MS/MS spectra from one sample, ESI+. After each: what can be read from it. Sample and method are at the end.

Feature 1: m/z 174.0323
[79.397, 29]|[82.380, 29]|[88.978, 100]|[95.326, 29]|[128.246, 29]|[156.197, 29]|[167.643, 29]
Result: Reads as inorganic or metal-containing ion. This scan alone may not settle the call. Confidence 0.76. Observed at 25.0 min. Energy setting: 20.

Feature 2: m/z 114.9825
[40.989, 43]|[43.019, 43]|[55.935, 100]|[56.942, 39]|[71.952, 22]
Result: Reads as inorganic or metal-containing ion. Confidence 0.65. Observed at 23.3 min. Energy setting: 20.

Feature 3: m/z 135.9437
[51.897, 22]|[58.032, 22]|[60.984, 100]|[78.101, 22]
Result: Reads as inorganic or metal-containing ion. Confidence 0.65. Observed at 25.0 min. Energy setting: 20.

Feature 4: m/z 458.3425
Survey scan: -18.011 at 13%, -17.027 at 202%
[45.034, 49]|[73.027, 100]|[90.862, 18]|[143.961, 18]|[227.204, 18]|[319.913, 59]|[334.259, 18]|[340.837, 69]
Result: By mass alone: 73.027 C3H5O2+, 45.034 C2H5O+. Observed at 24.6 min. Energy setting: 20.

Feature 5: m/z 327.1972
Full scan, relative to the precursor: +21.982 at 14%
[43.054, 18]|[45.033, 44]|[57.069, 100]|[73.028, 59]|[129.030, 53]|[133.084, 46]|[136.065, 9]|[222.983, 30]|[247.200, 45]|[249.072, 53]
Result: [M+H]+ of C14H30O8; best candidate, uncertain: heptaethylene glycol, OCCOCCOCCOCCOCCOCCOCCO. This scan alone may not settle the call. Confidence 0.58. Observed at 25.8 min. Energy setting: 20.
Peak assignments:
m/z 133.084 C6H13O3+
m/z 73.028 C3H5O2+
m/z 57.069 C4H9+
m/z 45.033 C2H5O+
m/z 43.054 C3H7+
Chance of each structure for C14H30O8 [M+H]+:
heptaethylene glycol, OCCOCCOCCOCCOCCOCCOCCO (58%)
other (42%)

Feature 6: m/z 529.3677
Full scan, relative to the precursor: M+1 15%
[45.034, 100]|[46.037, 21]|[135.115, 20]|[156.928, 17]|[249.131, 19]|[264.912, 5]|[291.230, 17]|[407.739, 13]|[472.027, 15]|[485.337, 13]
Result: By mass alone: 135.115 C10H15+, 45.034 C2H5O+. Ranked ion formulas (unconfirmed): C29H53O8+ (score 0.37, explains 44%). Observed at 25.3 min. Energy setting: 20.

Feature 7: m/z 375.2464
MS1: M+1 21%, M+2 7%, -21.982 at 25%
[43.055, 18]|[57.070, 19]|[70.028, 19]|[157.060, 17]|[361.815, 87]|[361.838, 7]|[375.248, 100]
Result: By mass alone: 157.060 C6H9N2O3+, 70.028 C3H4NO+, 57.070 C4H9+. Observed at 23.4 min. Energy setting: 20.

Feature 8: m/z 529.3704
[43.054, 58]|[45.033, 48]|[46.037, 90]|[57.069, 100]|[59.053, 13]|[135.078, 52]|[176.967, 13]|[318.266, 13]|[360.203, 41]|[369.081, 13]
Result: By mass alone: 57.069 C4H9+, 45.033 C2H5O+, 43.054 C3H7+. Observed at 24.7 min. Energy setting: 20.

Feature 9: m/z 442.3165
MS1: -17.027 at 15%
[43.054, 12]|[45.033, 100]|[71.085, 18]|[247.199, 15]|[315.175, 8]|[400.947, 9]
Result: By mass alone: 71.085 C5H11+, 45.033 C2H5O+, 43.054 C3H7+. Observed at 25.1 min. Energy setting: 20.

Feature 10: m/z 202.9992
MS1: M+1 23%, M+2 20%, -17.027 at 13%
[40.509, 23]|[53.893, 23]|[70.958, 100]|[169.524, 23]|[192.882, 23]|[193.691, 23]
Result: Reads as inorganic or metal-containing ion. This scan alone may not settle the call. Confidence 0.73. Observed at 23.8 min. Energy setting: 20.

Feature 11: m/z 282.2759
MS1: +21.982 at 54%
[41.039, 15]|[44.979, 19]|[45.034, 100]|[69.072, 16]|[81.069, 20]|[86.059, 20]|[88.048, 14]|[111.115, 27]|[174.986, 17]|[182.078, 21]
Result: Tentative composition C18H36NO+. This scan alone may not settle the call. Some main peaks are unassigned, so the spectrum may be mixed. Observed at 23.3 min. Energy setting: 20.

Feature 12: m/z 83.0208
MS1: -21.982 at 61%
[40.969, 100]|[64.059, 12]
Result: The ion is CH4N2NaO+. This ion alone may not settle the call. Some main peaks are unassigned, so the spectrum may be mixed. Observed at 25.0 min. Energy setting: 20.

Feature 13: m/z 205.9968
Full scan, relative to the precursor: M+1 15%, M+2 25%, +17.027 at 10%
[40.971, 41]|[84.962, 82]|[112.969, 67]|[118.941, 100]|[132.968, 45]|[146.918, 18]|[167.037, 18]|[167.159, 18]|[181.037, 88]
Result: Reads as inorganic or metal-containing ion. Confidence 0.65. Observed at 23.1 min. Energy setting: 20.

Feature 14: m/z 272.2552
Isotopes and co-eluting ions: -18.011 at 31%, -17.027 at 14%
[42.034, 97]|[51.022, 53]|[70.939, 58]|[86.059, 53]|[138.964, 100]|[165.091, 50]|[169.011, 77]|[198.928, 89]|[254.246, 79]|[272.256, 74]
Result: Mass differences fit H2O to 254.246. By mass alone: 51.022 C4H3+, 42.034 C2H4N+. Observed at 25.3 min. Energy setting: 20.

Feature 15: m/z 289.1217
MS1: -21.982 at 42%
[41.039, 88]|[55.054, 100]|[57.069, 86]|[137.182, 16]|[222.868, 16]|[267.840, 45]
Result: By mass alone: 57.069 C4H9+, 55.054 C4H7+. Observed at 24.7 min. Energy setting: 20.

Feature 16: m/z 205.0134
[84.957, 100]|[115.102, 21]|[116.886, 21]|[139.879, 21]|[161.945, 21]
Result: Reads as inorganic or metal-containing ion. Confidence 0.65. Observed at 25.4 min. Energy setting: 20.

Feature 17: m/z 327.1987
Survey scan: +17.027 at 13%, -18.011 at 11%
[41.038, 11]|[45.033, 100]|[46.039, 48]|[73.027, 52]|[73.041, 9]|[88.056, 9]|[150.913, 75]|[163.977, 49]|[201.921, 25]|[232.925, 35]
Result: By mass alone: 73.027 C3H5O2+, 45.033 C2H5O+. Observed at 25.5 min. Energy setting: 20.

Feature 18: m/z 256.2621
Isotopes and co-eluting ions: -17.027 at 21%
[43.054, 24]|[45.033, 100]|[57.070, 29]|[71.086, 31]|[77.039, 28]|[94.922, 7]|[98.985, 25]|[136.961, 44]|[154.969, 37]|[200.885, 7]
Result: By mass alone: 45.033 C2H5O+, 43.054 C3H7+. Observed at 25.6 min. Energy setting: 20.

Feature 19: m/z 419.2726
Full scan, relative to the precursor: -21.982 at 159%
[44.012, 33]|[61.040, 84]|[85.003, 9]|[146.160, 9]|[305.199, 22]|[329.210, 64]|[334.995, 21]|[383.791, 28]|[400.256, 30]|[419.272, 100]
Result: Tentative composition C23H40NaO5+. This ion alone may not settle the call. Observed at 25.3 min. Energy setting: 20.

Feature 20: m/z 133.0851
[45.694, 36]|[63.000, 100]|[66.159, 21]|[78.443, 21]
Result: Tentative composition C6H13O3+. This scan alone may not settle the call. Some main peaks are unassigned, so the spectrum may be mixed. Observed at 24.0 min. Energy setting: 20.

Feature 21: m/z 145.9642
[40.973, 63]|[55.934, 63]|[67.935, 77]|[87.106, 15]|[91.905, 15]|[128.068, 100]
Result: Reads as inorganic or metal-containing ion. Confidence 0.65. Observed at 23.4 min. Energy setting: 20.

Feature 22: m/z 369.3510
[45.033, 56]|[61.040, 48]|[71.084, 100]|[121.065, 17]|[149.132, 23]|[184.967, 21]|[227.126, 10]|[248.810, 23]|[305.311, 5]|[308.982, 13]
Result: By mass alone: 149.132 C11H17+, 45.033 C2H5O+. Observed at 25.3 min. Energy setting: 20.

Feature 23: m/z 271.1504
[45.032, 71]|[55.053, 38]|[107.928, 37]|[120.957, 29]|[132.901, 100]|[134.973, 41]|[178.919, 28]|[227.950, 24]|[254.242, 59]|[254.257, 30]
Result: Tentative composition C14H23O5+. May be an in-source fragment. Some main peaks are unassigned, so the spectrum may be mixed. The spectrum may be mixed. Observed at 23.5 min. Energy setting: 20.

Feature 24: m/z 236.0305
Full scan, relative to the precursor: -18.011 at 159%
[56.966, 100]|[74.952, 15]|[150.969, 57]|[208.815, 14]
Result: Reads as inorganic or metal-containing ion. Confidence 0.65. Observed at 23.9 min. Energy setting: 20.

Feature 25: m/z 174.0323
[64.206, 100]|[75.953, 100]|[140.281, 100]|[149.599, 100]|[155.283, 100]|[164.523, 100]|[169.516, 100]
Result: Reads as inorganic or metal-containing ion. This scan alone may not settle the call. Confidence 0.75. Observed at 25.7 min. Energy setting: 20.

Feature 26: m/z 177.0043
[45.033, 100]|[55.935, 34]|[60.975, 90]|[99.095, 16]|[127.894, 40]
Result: Reads as inorganic or metal-containing ion. Confidence 0.65. Observed at 23.6 min. Energy setting: 20.

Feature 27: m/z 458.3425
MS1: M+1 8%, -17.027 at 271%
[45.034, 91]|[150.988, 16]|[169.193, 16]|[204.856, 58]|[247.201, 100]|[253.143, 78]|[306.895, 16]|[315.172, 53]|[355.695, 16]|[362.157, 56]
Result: Tentative composition C25H48NO6+. This ion alone may not settle the call. Some main peaks are unassigned, so the spectrum may be mixed. Observed at 25.0 min. Energy setting: 20.

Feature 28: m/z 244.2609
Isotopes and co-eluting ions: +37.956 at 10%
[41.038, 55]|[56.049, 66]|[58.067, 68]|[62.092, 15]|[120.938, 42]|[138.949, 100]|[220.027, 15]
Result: By mass alone: 41.038 C3H5+. Observed at 23.1 min. Energy setting: 20.

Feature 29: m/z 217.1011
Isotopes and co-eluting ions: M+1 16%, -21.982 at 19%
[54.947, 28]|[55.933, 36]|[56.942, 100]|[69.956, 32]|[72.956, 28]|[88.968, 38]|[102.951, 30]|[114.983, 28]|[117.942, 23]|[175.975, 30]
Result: Reads as inorganic or metal-containing ion. This scan alone may not settle the call. Confidence 0.75. Observed at 23.2 min. Energy setting: 20.

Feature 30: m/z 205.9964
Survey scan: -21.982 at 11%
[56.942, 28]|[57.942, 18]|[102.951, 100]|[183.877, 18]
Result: Reads as inorganic or metal-containing ion. Confidence 0.65. Observed at 25.2 min. Energy setting: 20.

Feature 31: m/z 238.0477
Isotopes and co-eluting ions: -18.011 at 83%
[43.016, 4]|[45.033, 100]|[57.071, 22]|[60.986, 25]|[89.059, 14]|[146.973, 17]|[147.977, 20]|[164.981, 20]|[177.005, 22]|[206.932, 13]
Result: By mass alone: 89.059 C4H9O2+, 45.033 C2H5O+. Ranked ion formulas (unconfirmed): C14H8NO3+ (score 0.09, explains 20%). Observed at 23.6 min. Energy setting: 20.

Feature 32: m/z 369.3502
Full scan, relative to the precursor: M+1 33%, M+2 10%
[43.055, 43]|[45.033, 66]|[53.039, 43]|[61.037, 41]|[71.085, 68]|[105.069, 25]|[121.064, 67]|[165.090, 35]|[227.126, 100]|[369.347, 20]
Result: By mass alone: 165.090 C10H13O2+, 121.064 C8H9O+, 105.069 C8H9+, 71.085 C5H11+, 45.033 C2H5O+. Observed at 24.5 min. Energy setting: 20.

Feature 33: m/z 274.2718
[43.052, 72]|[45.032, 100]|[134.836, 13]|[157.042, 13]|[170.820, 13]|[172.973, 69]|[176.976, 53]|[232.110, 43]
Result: Tentatively Palmitic acid, CCCCCCCCCCCCCCCC(=O)O or a related isomer (C16H32O2, [M+NH4]+). Some main peaks are unassigned, so the spectrum may be mixed. The spectrum may be mixed. Observed at 25.6 min. Energy setting: 20.

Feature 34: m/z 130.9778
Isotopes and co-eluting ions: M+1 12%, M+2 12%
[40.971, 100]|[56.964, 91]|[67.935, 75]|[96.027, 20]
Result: Reads as inorganic or metal-containing ion. Confidence 0.65. Observed at 24.1 min. Energy setting: 20.

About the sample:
Sample origin: Homo sapiens
Instrument: Bruker TIMS tof MS
Preparation in this study: Urine centrifuged, passed through 10 kDa FASP membrane (filtrate and residue collected) or left untreated, water-diluted; reversed-phase C18 LC, Bruker timsTOF/QTOF, positive mode, auto-MS/MS.
Material: urine
Extract: FASP residue (concentrate)
This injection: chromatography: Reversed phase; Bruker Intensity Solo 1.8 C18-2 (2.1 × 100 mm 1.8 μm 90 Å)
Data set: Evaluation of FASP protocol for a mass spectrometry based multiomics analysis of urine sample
